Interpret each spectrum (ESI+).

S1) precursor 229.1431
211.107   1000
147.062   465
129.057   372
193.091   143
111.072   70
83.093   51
Composition C12H21O4+; not identified further. A better scan would help confirm this. Some main peaks are unassigned, so the spectrum may be mixed. Retention time: 424 s.

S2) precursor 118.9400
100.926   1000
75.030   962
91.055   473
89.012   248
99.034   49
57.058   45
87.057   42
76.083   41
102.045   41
Likely inorganic or metal-containing ion. A better scan would help confirm this. (p = 0.78). Retention time: 424 s.

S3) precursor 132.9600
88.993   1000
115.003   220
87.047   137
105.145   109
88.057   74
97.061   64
Likely inorganic or metal-containing ion. A better scan would help confirm this. (p = 0.78). Retention time: 425 s.

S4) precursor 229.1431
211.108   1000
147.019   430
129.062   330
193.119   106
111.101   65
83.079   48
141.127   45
Ion formula probably C12H21O4+. A better scan would help confirm this. Some main peaks are unassigned, so the spectrum may be mixed. Retention time: 425 s.

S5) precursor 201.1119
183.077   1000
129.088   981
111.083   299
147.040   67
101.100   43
Ion formula probably C10H17O4+. A better scan would help confirm this. Some main peaks are unassigned, so the spectrum may be mixed. Retention time: 425 s.

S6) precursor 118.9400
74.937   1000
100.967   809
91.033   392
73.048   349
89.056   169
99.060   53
Likely inorganic or metal-containing ion. (p = 0.80). Retention time: 425 s.

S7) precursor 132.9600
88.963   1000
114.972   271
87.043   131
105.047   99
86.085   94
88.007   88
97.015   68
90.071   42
Likely inorganic or metal-containing ion. (p = 0.80). Retention time: 426 s.

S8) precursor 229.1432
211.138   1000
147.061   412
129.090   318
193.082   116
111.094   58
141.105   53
Composition C12H21O4+; not identified further. A better scan would help confirm this. Some main peaks are unassigned, so the spectrum may be mixed. Retention time: 426 s.

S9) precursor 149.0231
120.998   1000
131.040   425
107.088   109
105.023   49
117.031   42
Ion formula probably C8H5O3+. A better scan would help confirm this. Some main peaks are unassigned, so the spectrum may be mixed. Retention time: 426 s.

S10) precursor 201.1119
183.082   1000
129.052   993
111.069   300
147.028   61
Ion formula probably C10H17O4+. A better scan would help confirm this. Some main peaks are unassigned, so the spectrum may be mixed. Retention time: 426 s.

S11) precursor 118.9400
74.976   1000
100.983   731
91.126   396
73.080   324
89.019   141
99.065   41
Likely inorganic or metal-containing ion. A better scan would help confirm this. (p = 0.78). Retention time: 426 s.

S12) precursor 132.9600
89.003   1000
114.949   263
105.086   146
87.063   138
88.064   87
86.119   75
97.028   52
Likely inorganic or metal-containing ion. A better scan would help confirm this. (p = 0.78). Retention time: 427 s.

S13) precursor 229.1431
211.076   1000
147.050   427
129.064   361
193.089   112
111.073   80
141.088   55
Ion formula probably C12H21O4+. A better scan would help confirm this. Some main peaks are unassigned, so the spectrum may be mixed. Retention time: 427 s.

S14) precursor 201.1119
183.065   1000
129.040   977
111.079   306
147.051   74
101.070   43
Ion formula probably C10H17O4+. A better scan would help confirm this. Some main peaks are unassigned, so the spectrum may be mixed. Retention time: 427 s.

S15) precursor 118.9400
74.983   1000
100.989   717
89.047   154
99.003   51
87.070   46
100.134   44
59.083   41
Likely inorganic or metal-containing ion. A better scan would help confirm this. (p = 0.78). Retention time: 428 s.

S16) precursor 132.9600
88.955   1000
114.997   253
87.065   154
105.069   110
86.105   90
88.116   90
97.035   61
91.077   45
Likely inorganic or metal-containing ion. A better scan would help confirm this. (p = 0.78). Retention time: 428 s.

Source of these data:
Acquired on: LTQ Orbitrap Velos (Thermo Scientific)
Run details: run type: pooled QC
Title: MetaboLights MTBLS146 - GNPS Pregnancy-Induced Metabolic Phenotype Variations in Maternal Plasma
Keywords: Homo sapiens
Accession: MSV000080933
